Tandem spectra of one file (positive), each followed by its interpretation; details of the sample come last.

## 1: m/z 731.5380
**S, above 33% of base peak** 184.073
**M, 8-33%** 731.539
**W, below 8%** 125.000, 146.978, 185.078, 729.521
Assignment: Tentative composition C39H76N2O8P+. It comes off at 950 s.

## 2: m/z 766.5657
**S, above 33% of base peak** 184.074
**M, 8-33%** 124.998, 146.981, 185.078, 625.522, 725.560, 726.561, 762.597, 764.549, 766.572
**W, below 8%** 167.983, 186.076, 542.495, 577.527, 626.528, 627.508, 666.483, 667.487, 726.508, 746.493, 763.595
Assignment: Probably PC 32:0;O2, C40H80NO10P, as [M+H]+. Estimated probability 0.71. It comes off at 944 s.
Peaks: 666.483 = C38H69NO6P+; 625.522 = C34H74O7P+; 577.527 = C34H74O4P+

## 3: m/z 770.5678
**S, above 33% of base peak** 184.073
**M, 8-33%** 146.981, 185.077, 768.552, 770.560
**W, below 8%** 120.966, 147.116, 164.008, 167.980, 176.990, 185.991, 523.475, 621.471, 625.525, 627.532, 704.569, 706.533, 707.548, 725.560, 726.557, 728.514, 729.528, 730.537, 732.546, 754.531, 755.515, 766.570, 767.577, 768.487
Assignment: Ion C43H81NO8P+, likely [M+H]+ of C43H80NO8P; structure open. Estimated probability 0.84. It comes off at 954 s.
Peaks: 770.560 = precursor; 754.531 = C42H77NO8P+ (loss of CH4); 730.537 = C40H77NO8P+ (loss of C3H4); 706.533 = C38H77NO8P+ (loss of C5H4)

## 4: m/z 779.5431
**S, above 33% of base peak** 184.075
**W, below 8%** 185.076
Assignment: Probably PC 36:6, C44H76NO8P, as [M+H]+. What was isolated is the M+1 isotope of that ion. Estimated probability 0.81. It comes off at 961 s.

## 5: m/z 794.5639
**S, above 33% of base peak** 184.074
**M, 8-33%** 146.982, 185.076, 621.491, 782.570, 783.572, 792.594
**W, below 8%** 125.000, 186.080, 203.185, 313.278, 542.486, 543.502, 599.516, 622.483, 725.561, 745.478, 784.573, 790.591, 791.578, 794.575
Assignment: Ion C45H81NO8P+, likely [M+H]+ of C45H80NO8P; structure open. Class: Glycerophospholipids. This scan alone may not settle the call. Estimated probability 0.90. It comes off at 945 s.
Peaks: 794.575 = precursor; 622.483 = C33H69NO7P+; 621.491 = C34H70O7P+

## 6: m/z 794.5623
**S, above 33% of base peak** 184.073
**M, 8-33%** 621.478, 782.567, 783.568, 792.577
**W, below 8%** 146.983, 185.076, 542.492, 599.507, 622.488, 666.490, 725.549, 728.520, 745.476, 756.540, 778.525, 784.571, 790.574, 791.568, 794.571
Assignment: Tentative composition C45H81NO8P+. It comes off at 953 s.
Peaks: 794.571 = precursor; 725.549 = C42H78O7P+ (loss of C3H3NO)

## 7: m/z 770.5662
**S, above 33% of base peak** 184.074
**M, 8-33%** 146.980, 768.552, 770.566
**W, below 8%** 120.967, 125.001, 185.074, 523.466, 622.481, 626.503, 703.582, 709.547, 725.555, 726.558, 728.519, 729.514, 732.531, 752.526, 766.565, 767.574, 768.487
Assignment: Ion C43H81NO8P+, likely [M+H]+ of C43H80NO8P; structure open. Class: Glycerophospholipids. Estimated probability 0.86. It comes off at 953 s.
Peaks: 770.566 = precursor; 120.967 = C2H2O4P+

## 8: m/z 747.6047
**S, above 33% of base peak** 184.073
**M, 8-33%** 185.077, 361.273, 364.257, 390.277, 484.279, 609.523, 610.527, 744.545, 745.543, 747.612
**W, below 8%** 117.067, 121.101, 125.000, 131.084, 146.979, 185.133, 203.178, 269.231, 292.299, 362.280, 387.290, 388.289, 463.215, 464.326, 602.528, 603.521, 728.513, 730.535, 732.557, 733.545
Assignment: Tentative composition C41H84N2O7P+. Estimated probability 0.61. It comes off at 963 s.
Peaks: 602.528 = C35H73NO4P+; 362.280 = C19H41NO3P+; 292.299 = C20H38N+; 203.178 = C15H23+; 185.133 = C14H17+; 131.084 = C10H11+; 121.101 = C9H13+; 117.067 = C4H9N2O2+

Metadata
Organism: Homo sapiens
Mass spectrometer: maXis
Study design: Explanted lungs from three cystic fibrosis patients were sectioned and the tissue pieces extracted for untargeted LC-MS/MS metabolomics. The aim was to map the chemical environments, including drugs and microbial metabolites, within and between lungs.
Sample metadata: extract: ethyl acetate:methanol:water 2:2:1; clinical group: cystic fibrosis; material: lung tissue
Study: Cystic Fibrosis Human lung tissue
